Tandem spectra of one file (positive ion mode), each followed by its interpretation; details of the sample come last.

Spectrum(SpectrumId=1, ParentMz=554.3465, Charge="1+", peaks=[(86.0964, 10, "C5H12N+"), (104.1069, 42, "C5H14NO+"), (124.9998, 4), (184.0734, 100, "C5H15NO4P+"), (185.0772, 5)])
Call: A weak lead: PC 18:0;O, C26H52NO9P, [M+H]+. Confidence 0.91. Observed at 280 s.

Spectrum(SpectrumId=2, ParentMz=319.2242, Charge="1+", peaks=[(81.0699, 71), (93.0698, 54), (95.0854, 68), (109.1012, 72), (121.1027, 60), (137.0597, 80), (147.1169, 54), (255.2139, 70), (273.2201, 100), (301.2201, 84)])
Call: Precursor loses CH2O2 to 273.2201. By mass alone: 109.1012 C8H13+, 95.0854 C7H11+, 93.0698 C7H9+, 81.0699 C6H9+. Observed at 280 s.

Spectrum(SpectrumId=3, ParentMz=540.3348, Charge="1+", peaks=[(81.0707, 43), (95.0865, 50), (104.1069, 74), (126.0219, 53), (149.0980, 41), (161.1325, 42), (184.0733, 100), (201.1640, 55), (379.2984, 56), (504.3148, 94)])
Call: Precursor loses 2 H2O to 504.3148. By mass alone: 161.1325 C12H17+, 104.1069 C5H14NO+, 95.0865 C7H11+, 81.0707 C6H9+. Commonly read as 104.1069 (choline), though other structures fit. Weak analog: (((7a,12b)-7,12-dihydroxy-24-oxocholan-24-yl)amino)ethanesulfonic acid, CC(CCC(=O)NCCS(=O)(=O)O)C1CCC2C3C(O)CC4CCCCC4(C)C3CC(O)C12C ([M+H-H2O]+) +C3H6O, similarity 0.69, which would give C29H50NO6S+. Observed at 280 s.

Spectrum(SpectrumId=4, ParentMz=402.2308, Charge="1+", peaks=[(67.0545, 18, "C5H7+"), (81.0699, 24, "C6H9+"), (93.0698, 18, "C7H9+"), (95.0854, 21, "C7H11+"), (121.1012, 28, "C9H13+"), (126.0219, 63, "C2H8NO3S+"), (135.1169, 23, "C10H15+"), (277.2153, 100, "C18H29O2+"), (278.2186, 23), (402.2307, 17, "C20H36NO5S+ (precursor)")])
Call: A weak lead: FA 18:3;O amide of taurine, C20H35NO5S, [M+H]+. Confidence 0.62. Observed at 280 s.

Spectrum(SpectrumId=5, ParentMz=263.1638, Charge="1+", peaks=[(81.0699, 8, "C6H9+"), (85.0648, 5, "C5H9O+"), (95.0854, 4), (149.0961, 100, "C10H13O+"), (150.0994, 12), (215.1223, 7), (223.1169, 4), (224.1243, 17), (233.1291, 8), (242.1351, 4)])
Call: Ion C16H23O3+, likely [M+H]+ of C16H22O3; structure open. Confidence 0.90. Observed at 281 s.

Spectrum(SpectrumId=6, ParentMz=311.2203, Charge="1+", peaks=[(81.0701, 89, "C6H9+"), (93.0699, 60, "C7H9+"), (95.0855, 83, "C7H11+"), (107.0857, 62, "C8H11+"), (109.1015, 79, "C8H13+"), (119.0856, 62, "C9H11+"), (121.1012, 58, "C9H13+"), (185.0963, 100), (267.1739, 96), (293.2156, 58)])
Call: Ion formula C18H31O4+; adduct and structure open. Confidence 0.96. Observed at 282 s.

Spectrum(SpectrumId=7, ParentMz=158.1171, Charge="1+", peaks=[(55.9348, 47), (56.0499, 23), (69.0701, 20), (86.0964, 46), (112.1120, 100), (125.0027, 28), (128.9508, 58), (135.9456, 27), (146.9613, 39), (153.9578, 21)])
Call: Ion C8H16NO2+, likely [M+H]+ of C8H15NO2; structure open. Much of the strong signal is not assigned to this ion. Observed at 282 s.

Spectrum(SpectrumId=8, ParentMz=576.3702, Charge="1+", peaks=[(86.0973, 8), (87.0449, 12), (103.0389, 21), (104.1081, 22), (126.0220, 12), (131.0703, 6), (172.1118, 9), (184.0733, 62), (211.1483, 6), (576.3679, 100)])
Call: By mass alone: 172.1118 C12H14N+, 104.1081 C5H14NO+, 103.0389 C4H7O3+, 87.0449 C4H7O2+, 86.0973 C5H12N+. Commonly read as 104.1081 (choline), though other structures fit. Observed at 282 s.

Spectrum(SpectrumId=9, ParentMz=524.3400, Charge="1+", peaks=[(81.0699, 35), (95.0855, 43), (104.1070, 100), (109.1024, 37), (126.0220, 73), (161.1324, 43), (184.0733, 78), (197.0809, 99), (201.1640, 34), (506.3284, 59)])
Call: Precursor loses H2O to 506.3284. By mass alone: 161.1324 C12H17+, 104.1070 C5H14NO+, 95.0855 C7H11+, 81.0699 C6H9+. Commonly read as 104.1070 (choline), though other structures fit. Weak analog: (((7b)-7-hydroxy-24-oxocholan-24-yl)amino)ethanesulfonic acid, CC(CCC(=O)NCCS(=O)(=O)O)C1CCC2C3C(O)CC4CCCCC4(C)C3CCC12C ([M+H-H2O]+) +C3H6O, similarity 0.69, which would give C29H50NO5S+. Observed at 283 s.

Spectrum(SpectrumId=10, ParentMz=536.3386, Charge="1+", peaks=[(60.0811, 4), (86.0964, 16, "C5H12N+"), (95.0852, 3), (104.1069, 65, "C5H14NO+"), (105.1103, 3), (124.9998, 5, "C2H6O4P+"), (184.0733, 100, "C5H15NO4P+"), (185.0770, 6), (520.3402, 4), (536.3357, 9, "C26H51NO8P+ (precursor)")])
Call: A weak lead: LPC 18:2;O, C26H50NO8P, [M+H]+. Confidence 0.93. Observed at 283 s.

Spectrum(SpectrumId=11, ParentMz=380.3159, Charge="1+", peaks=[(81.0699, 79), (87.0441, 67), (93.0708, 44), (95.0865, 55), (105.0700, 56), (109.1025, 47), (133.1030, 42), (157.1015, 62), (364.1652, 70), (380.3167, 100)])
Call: Best ion formula, uncertain: C23H42NO3+. Observed at 284 s.

Spectrum(SpectrumId=12, ParentMz=317.2471, Charge="1+", peaks=[(81.0700, 34, "C6H9+"), (95.0854, 41, "C7H11+"), (109.1012, 32, "C8H13+"), (121.1012, 35, "C9H13+"), (133.1013, 42, "C10H13+"), (147.1168, 41, "C11H15+"), (159.1167, 44, "C12H15+"), (253.1944, 49, "C19H25+ (C2H8O2 lost)"), (281.2251, 49, "C21H29+ (2 H2O lost)"), (299.2411, 100)])
Call: Ion formula C21H33O2+; adduct and structure open. Likely class: Steroids and steroid derivatives. Confidence 1.00. Observed at 284 s.

Spectrum(SpectrumId=13, ParentMz=410.3264, Charge="1+", peaks=[(81.0699, 16, "C6H9+"), (95.0855, 16, "C7H11+"), (107.0854, 13, "C8H11+"), (109.1012, 14, "C8H13+"), (135.1169, 16, "C10H15+"), (147.1169, 16, "C11H15+"), (161.1321, 14, "C12H17+"), (357.2784, 100, "C24H37O2+ (2 H2O + NH3 lost)"), (358.2819, 31), (394.1758, 52)])
Call: [M+NH4]+ of C24H40O4; a weak lead is ChenoDeoxyCholic acid, CC(CCC(=O)O)C1CCC2C3C(O)CC4CC(O)CCC4(C)C3CCC12C or something close to it. Likely class: Steroids and steroid derivatives. Confidence 0.67. Observed at 284 s.

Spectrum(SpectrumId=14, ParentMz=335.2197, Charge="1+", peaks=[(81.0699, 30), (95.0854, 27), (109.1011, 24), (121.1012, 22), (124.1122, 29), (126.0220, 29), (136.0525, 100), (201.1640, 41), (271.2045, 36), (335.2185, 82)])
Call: Precursor loses CH2O2 + H2O to 271.2045. By mass alone: 124.1122 C8H14N+, 121.1012 C9H13+, 109.1011 C8H13+, 95.0854 C7H11+, 81.0699 C6H9+. Observed at 284 s.

Spectrum(SpectrumId=15, ParentMz=295.2252, Charge="1+", peaks=[(67.0545, 40, "C5H7+"), (71.0858, 41, "C5H11+"), (81.0699, 56, "C6H9+"), (93.0699, 39, "C7H9+"), (95.0855, 62, "C7H11+"), (109.1012, 38, "C8H13+"), (121.1012, 43, "C9H13+"), (133.0666, 100), (251.1789, 51), (277.2152, 63, "C18H29O2+ (H2O lost)")])
Call: Ion formula C18H31O3+; adduct and structure open. Confidence 1.00. Observed at 285 s.

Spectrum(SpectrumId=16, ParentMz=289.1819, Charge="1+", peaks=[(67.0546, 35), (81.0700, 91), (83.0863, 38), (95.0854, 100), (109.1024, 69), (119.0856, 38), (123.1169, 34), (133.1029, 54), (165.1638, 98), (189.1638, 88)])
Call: By mass alone: 165.1638 C12H21+, 123.1169 C9H15+, 119.0856 C9H11+, 95.0854 C7H11+, 83.0863 C6H11+, 81.0700 C6H9+, 67.0546 C5H7+. Formula candidates: C15H29O3S+, score 0.23. Observed at 286 s.

Spectrum(SpectrumId=17, ParentMz=309.2572, Charge="1+", peaks=[(107.0854, 8, "C8H11+"), (145.1012, 47, "C11H13+"), (147.1168, 8, "C11H15+"), (149.1324, 19, "C11H17+"), (161.1324, 7, "C12H17+"), (199.1481, 8, "C15H19+"), (201.1639, 10, "C15H21+"), (213.1637, 7, "C16H21+ (C7H12 lost)"), (215.1792, 7, "C16H23+ (C7H10 lost)"), (309.2566, 100, "C23H33+ (precursor)")])
Call: Best ion formula, uncertain: C23H33+. Confidence 0.58. Observed at 289 s.

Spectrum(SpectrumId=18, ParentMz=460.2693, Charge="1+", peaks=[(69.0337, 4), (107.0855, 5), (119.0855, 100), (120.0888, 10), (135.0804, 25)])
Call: By mass alone: 119.0855 C9H11+. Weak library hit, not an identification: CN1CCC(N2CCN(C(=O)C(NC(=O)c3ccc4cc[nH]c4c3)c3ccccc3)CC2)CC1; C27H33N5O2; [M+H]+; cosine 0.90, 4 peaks. Observed at 292 s.

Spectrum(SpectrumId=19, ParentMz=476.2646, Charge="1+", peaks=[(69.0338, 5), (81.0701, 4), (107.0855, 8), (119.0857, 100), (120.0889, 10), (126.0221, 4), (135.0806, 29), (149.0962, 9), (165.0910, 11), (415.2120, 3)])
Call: By mass alone: 119.0857 C9H11+, 107.0855 C8H11+. Observed at 293 s.

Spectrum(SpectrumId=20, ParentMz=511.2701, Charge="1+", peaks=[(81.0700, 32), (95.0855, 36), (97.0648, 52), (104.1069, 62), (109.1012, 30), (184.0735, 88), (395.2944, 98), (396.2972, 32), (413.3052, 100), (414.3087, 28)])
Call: By mass alone: 109.1012 C8H13+, 104.1069 C5H14NO+, 95.0855 C7H11+, 81.0700 C6H9+. Commonly read as 104.1069 (choline), though other structures fit. Observed at 295 s.

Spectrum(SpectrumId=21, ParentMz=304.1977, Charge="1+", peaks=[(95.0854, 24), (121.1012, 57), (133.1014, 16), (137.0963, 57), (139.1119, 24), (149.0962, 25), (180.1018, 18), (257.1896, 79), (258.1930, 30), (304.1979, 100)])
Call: Best ion formula, uncertain: C19H27O3+. The selected precursor is its M+1 isotope peak. Confidence 0.83. Observed at 295 s.

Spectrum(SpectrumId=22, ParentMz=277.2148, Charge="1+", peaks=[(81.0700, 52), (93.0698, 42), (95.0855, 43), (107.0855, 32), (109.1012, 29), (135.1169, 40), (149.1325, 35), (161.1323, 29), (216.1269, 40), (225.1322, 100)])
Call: By mass alone: 161.1323 C12H17+, 149.1325 C11H17+, 135.1169 C10H15+, 109.1012 C8H13+, 107.0855 C8H11+, 95.0855 C7H11+, 93.0698 C7H9+, 81.0700 C6H9+. Observed at 296 s.

Spectrum(SpectrumId=23, ParentMz=613.2800, Charge="1+", peaks=[(73.0650, 18, "C4H9O+"), (126.0220, 43, "C2H8NO3S+"), (209.1325, 19), (227.1431, 19, "C16H19O+"), (319.2416, 25), (337.2518, 49), (462.2669, 100, "C22H40NO9+"), (463.2705, 34), (480.2778, 36), (498.2885, 19, "C23H48NO6S2+")])
Call: [M+NH4]+ of C26H45NO10S2; a weak lead is 3-Sulfocholyltaurine, CC(CCC(=O)NCCS(=O)(=O)O)C1CCC2C3C(O)CC4CC(OS(=O)(=O)O)CCC4(C)C3CC(O)C12C or something close to it. Likely class: Steroids and steroid derivatives. Confidence 0.52. Observed at 297 s.
Structure candidates for C26H45NO10S2 [M+NH4]+, most likely first: 3-Sulfocholyltaurine, CC(CCC(=O)NCCS(=O)(=O)O)C1CCC2C3C(O)CC4CC(OS(=O)(=O)O)CCC4(C)C3CC(O)C12C 0.28; CC(CCC(=O)NCCS(=O)(=O)O)C1CCC2C3C(OS(=O)(=O)O)CC4CC(O)CCC4(C)C3CC(O)C12C 0.14; CC(CCC(=O)NCCS(=O)(=O)O)C1CCC2C3C(O)CC4CC(O)CCC4(C)C3CC(OS(=O)(=O)O)C12C (in silico) 0.03; not listed 0.55

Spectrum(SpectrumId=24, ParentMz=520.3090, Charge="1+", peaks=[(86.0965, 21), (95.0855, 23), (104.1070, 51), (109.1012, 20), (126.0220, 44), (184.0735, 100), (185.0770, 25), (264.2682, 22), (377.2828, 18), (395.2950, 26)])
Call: Formula candidates: C29H46NO5S+, score 0.76. If C29H46NO5S+: fragments: 377.2828 C27H37O+, 264.2682 C18H34N+, 126.0220 C2H8NO3S+, 109.1012 C8H13+, 104.1070 C5H14NO+, 95.0855 C7H11+, 86.0965 C5H12N+. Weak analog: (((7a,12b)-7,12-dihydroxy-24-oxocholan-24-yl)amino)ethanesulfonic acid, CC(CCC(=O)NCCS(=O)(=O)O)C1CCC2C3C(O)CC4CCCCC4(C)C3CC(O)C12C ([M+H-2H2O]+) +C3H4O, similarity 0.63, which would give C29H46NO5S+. Observed at 297 s.

Spectrum(SpectrumId=25, ParentMz=195.1380, Charge="1+", peaks=[(81.0699, 73, "C6H9+"), (93.0698, 36, "C7H9+"), (95.0490, 70, "C6H7O+"), (95.0854, 21, "C7H11+"), (107.0854, 22, "C8H11+ (C4H8O2 lost)"), (135.1169, 86, "C10H15+ (C2H4O2 lost)"), (149.0616, 19), (149.1323, 18, "C11H17+ (CH2O2 lost)"), (167.0702, 100), (177.1274, 26, "C12H17O+ (H2O lost)")])
Call: Ion formula C12H19O2+; adduct and structure open. Confidence 1.00. Observed at 298 s.

Spectrum(SpectrumId=26, ParentMz=454.3315, Charge="1+", peaks=[(60.0811, 3), (86.0964, 10, "C5H12N+"), (104.1069, 100, "C5H14NO+"), (105.1102, 6), (124.9999, 6, "C2H6O4P+"), (184.0733, 12, "C5H15NO4P+"), (358.2817, 5), (454.3289, 13, "C22H49NO6P+ (precursor)")])
Call: Probably LPC O-14:0, C22H48NO6P, as [M+H]+. Confidence 0.79. Observed at 299 s.

Spectrum(SpectrumId=27, ParentMz=802.6146, Charge="1+", peaks=[(135.1168, 5, "C10H15+"), (195.1380, 5, "C12H19O2+"), (215.1791, 6, "C16H23+"), (221.1533, 5, "C14H21O2+"), (321.2567, 4, "C24H33+"), (339.2676, 12, "C24H35O+"), (357.2783, 100, "C24H37O2+"), (358.2815, 28), (375.2884, 7, "C24H39O3+"), (410.3256, 5, "C24H44NO4+")])
Call: Best ion formula, uncertain: C48H84NO8+. Another ion of the same compound would help confirm this. Confidence 0.89. Observed at 299 s.

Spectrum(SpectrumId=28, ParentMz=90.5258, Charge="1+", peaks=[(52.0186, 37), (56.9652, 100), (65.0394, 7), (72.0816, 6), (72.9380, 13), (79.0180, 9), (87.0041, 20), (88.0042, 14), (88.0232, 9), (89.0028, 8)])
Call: No confident match or formula. Observed at 299 s.

Spectrum(SpectrumId=29, ParentMz=767.5811, Charge="1+", peaks=[(81.0699, 7, "C6H9+"), (135.1169, 8, "C10H15+"), (149.1325, 7, "C11H17+"), (161.1322, 7, "C12H17+"), (195.1380, 7, "C12H19O2+"), (215.1793, 10, "C16H23+"), (321.2567, 7, "C24H33+"), (339.2677, 14, "C24H35O+"), (357.2784, 100, "C24H37O2+"), (358.2817, 28)])
Call: [M+H]+ of C48H78O7; a weak lead is CC(CCC(=O)OC1CCC2(C)C(CCC3C2CC(O)C2(C)C(C(C)CCC(=O)O)CCC32)C1)C1CCC2C3CCC4CC(O)CCC4(C)C3CC(O)C12C or something close to it. Confidence 0.51. Observed at 301 s.

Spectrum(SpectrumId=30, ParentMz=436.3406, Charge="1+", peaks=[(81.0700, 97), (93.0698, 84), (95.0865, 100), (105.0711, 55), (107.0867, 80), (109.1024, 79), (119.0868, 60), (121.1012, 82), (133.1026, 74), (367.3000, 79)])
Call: Ion formula C26H46NO4+; adduct and structure open. A better scan would help confirm this. Observed at 301 s.

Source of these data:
Species: Mus musculus
Mass spectrometer: Q-Exactive
Preparation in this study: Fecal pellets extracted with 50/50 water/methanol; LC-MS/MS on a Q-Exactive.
Time: collection 6
Genotype: LDLR knockout
Extract: 50/50 water/methanol
Treatment: room air control
Latitude and longitude as deposited: 32.84 N, 117.26 W
Medium: high-fat diet
Dose: 6 weeks
Cage: 7
Material: feces
Setting: On counter
Dataset: Mouse Fecal Metabolites
Keywords: Mouse, Fecal, Feces
Repository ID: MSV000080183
